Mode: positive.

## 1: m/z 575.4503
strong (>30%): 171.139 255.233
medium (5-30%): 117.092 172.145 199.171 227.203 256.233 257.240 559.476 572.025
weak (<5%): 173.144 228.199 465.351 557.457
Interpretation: Composition C32H63O8+; not identified further. A better scan would help confirm this. Observed at 8.7 min.

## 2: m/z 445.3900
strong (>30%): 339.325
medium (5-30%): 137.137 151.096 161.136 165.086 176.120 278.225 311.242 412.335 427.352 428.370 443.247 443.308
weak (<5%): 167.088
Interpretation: Ion formula probably C26H53O5+. Confidence 0.57. Observed at 8.7 min.
Peak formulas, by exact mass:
  339.325 C22H43O2+
  151.096 C6H15O4+
Structure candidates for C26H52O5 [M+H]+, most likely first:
  2-[2-(2-hydroxyethoxy)ethoxy]ethyl icosanoate, CCCCCCCCCCCCCCCCCCCC(=O)OCCOCCOCCO (0.19)
  not listed (0.81)

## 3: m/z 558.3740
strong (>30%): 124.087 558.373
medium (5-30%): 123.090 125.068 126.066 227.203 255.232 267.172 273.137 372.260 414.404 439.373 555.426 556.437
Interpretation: Low-mass fragments fit 126.066 C5H8N3O+, 124.087 C6H10N3+. No formula scored well. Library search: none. Observed at 9.1 min.

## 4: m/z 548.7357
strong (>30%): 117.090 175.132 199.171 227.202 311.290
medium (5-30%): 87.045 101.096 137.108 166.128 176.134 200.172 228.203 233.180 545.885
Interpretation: Low-mass fragments fit 137.108 C8H13N2+, 87.045 C4H7O2+. No formula scored well. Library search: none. Observed at 8.7 min.

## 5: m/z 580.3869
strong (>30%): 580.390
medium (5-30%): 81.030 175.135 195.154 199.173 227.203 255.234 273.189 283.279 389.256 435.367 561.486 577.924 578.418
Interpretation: No formula scored well. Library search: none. Observed at 9.0 min.

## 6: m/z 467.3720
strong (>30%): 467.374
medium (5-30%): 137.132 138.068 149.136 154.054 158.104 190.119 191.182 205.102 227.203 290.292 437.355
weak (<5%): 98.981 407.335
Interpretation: Ion formula probably C26H52NaO5+. Another ion of the same compound would help confirm this. Observed at 8.7 min.

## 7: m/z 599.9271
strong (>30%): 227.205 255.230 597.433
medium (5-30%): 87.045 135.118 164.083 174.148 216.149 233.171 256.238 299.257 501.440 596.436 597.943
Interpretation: No formula scored well. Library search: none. Observed at 9.0 min.

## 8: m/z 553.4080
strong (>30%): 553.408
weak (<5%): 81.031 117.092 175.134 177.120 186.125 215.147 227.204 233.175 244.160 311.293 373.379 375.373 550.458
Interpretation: Ion formula probably C30H58NaO7+. Another ion of the same compound would help confirm this. Observed at 8.7 min.

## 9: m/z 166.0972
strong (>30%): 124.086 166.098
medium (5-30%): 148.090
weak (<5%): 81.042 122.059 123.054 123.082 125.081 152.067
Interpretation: Likely formula C8H11N3O ([M+H]+, ion C8H12N3O+). Class: Organonitrogen compounds. A better scan would help confirm this. Confidence 0.91. Observed at 9.1 min.
Peak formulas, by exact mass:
  166.098 C8H12N3O+ precursor
  124.086 C6H10N3+ (C2H2O lost)
Structure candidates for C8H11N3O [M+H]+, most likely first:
  N-(2,5-dimethylpyrimidin-4-yl)acetamide, CC(=O)Nc1nc(C)ncc1C (in silico) (0.07)
  N-(2,6-dimethylpyrimidin-4-yl)acetamide, CC(=O)Nc1cc(C)nc(C)n1 (in silico) (0.06)
  N-(4,6-dimethylpyrimidin-2-yl)acetamide, CC(=O)Nc1nc(C)cc(C)n1 (0.05)
  not listed (0.82)

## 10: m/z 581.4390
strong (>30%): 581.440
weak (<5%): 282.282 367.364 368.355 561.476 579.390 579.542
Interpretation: Ion formula probably C32H62NaO7+. A better scan would help confirm this. Observed at 9.2 min.

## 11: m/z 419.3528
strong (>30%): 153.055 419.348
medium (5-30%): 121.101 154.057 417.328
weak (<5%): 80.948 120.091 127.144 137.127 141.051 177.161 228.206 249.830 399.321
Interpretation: Ion formula probably C27H47O3+. A better scan would help confirm this. Confidence 0.85. Observed at 9.0 min.
Peak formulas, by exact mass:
  419.348 C27H47O3+ precursor
  153.055 C8H9O3+
  121.101 C9H13+

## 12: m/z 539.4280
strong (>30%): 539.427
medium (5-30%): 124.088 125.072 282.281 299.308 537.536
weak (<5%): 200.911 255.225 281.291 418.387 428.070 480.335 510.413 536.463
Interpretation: Ion formula probably C30H60NaO6+. Another ion of the same compound would help confirm this. Observed at 9.2 min.

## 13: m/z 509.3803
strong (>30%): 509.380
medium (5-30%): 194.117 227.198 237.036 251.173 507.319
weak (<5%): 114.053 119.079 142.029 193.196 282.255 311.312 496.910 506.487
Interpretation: Ion formula probably C28H54NaO6+. Another ion of the same compound would help confirm this. Observed at 8.8 min.

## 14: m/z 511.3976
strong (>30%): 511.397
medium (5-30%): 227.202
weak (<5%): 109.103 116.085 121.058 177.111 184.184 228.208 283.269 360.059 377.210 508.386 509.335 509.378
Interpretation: Ion formula probably C28H56NaO6+. A better scan would help confirm this. Observed at 8.7 min.

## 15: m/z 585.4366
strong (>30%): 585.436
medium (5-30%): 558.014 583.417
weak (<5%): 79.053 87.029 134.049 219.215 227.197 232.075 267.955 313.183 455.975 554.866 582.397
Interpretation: Ion formula probably C33H61O8+. A better scan would help confirm this. Observed at 8.7 min.

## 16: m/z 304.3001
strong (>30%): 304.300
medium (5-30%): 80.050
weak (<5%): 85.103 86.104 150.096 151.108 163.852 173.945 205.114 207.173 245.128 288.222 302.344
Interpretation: Tentatively Cetylpyridinium, CCCCCCCCCCCCCCCC[n+]1ccccc1 or a related isomer (C21H38N, [M]+). Observed at 9.1 min.

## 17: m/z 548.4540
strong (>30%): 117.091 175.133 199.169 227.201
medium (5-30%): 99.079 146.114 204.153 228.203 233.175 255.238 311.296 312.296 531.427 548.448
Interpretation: Ion formula probably C30H62NO7+. A better scan would help confirm this. Confidence 0.80. Observed at 8.8 min.
Peak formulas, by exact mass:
  548.448 C30H62NO7+ precursor
  531.427 C30H59O7+ (NH3 lost)
  311.296 C20H39O2+
  233.175 C12H25O4+
  227.201 C14H27O2+
  199.169 C12H23O2+
  175.133 C9H19O3+
  117.091 C6H13O2+

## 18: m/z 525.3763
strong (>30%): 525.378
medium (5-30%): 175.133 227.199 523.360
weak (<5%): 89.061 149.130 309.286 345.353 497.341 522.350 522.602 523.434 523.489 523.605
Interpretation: Composition C28H54NaO7+; not identified further. Another ion of the same compound would help confirm this. Observed at 8.7 min.

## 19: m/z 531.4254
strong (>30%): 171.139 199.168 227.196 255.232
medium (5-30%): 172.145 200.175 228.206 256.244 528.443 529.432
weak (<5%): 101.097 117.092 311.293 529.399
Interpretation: Composition C30H59O7+; not identified further. A better scan would help confirm this. Confidence 0.92. Observed at 8.8 min.
Peak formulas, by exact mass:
  311.293 C20H39O2+
  255.232 C16H31O2+
  171.139 C10H19O2+

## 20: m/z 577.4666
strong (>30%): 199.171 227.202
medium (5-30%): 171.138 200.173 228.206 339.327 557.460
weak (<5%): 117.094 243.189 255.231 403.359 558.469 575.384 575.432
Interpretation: Ion formula probably C32H65O8+. A better scan would help confirm this. Confidence 0.80. Observed at 8.7 min.
Peak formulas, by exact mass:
  339.327 C22H43O2+
  227.202 C14H27O2+
  171.138 C10H19O2+
Structure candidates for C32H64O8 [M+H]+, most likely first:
  CCCCCCCCCCCCCCCCCC(=O)OCCCCOCCOCCOCCOCCOCCO (0.07)
  CCCCCCCCCCCC(=O)OCCOCCOCCOCCOCCOCCOCCCCCCCC (0.05)
  not listed (0.88)

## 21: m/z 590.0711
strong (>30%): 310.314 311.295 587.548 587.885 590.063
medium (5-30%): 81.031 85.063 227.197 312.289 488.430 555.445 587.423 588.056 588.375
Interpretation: Likely inorganic or metal-containing ion. A better scan would help confirm this. Confidence 0.78. Observed at 8.9 min.

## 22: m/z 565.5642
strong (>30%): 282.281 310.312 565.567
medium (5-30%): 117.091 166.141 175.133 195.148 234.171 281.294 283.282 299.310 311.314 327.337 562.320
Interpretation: Ion formula probably C36H73N2O2+. A better scan would help confirm this. Confidence 0.79. Observed at 9.0 min.
Peak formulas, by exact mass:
  565.567 C36H73N2O2+ precursor
  327.337 C20H43N2O+
  310.312 C20H40NO+
  281.294 C18H37N2+
  117.091 C6H13O2+
Structure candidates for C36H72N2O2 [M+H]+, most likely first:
  N-[2-(hexadecanoylamino)ethyl]octadecanamide, CCCCCCCCCCCCCCCCCC(=O)NCCNC(=O)CCCCCCCCCCCCCCC (0.20)
  N-[4-(hexadecanoylamino)butyl]hexadecanamide, CCCCCCCCCCCCCCCC(=O)NCCCCNC(=O)CCCCCCCCCCCCCCC (0.11)
  not listed (0.69)

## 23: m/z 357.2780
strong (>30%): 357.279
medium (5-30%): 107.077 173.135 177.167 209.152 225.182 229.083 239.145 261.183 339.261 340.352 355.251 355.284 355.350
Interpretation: Composition C24H37O2+; not identified further. A better scan would help confirm this. Observed at 8.9 min.

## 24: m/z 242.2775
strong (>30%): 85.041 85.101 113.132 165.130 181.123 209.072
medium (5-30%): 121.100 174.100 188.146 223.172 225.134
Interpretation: No formula scored well. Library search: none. Observed at 9.0 min.

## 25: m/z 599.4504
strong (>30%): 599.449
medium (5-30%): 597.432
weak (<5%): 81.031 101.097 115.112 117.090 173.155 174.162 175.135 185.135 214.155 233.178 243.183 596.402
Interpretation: Ion formula probably C32H64NaO8+. A better scan would help confirm this. Observed at 8.6 min.

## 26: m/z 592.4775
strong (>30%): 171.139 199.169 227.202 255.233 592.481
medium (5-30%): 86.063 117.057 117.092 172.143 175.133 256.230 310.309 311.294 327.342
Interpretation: Ion formula probably C32H66NO8+. Another ion of the same compound would help confirm this. Confidence 0.72. Observed at 8.7 min.
Peak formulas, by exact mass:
  592.481 C32H66NO8+ precursor
  311.294 C20H39O2+
  255.233 C16H31O2+
  199.169 C12H23O2+
  175.133 C9H19O3+
  171.139 C10H19O2+
  117.092 C6H13O2+

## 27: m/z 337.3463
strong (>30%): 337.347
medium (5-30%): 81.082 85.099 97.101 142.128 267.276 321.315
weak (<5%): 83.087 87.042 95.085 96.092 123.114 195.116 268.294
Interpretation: Composition C23H45O+; not identified further. A better scan would help confirm this. Observed at 8.7 min.

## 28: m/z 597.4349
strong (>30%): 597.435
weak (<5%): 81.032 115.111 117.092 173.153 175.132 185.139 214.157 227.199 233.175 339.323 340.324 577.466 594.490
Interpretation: Ion formula probably C32H62NaO8+. Another ion of the same compound would help confirm this. Observed at 8.7 min.

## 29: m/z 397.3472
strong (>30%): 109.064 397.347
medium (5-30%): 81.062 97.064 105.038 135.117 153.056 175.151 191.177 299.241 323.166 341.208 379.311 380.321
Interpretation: Ion formula probably C28H45O+. Observed at 9.1 min.

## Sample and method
Species: Homo sapiens
Mass spectrometer: maXis
Study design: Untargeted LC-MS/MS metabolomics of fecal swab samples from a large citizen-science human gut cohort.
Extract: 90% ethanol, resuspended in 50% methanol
Material: feces
Clinical group: healthy
Project: AmericanGut3K dataset
